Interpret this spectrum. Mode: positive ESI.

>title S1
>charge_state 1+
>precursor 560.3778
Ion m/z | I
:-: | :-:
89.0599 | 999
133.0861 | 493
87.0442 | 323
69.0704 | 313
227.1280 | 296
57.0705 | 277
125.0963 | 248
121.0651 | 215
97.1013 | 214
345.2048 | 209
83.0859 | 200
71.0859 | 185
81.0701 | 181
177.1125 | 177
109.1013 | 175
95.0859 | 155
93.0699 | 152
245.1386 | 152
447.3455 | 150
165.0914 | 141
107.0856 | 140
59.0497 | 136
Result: C29H54NO9+; most likely C29H50O9 as [M+NH4]+. No structure assigned. (p = 0.76). Retention 248 s.

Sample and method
Organism or sample type: Homo sapiens
MS platform: Q Exactive
Material: feces
Time: day 6
Method: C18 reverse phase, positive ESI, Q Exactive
Extract: ethanol-water (9:1)
MassIVE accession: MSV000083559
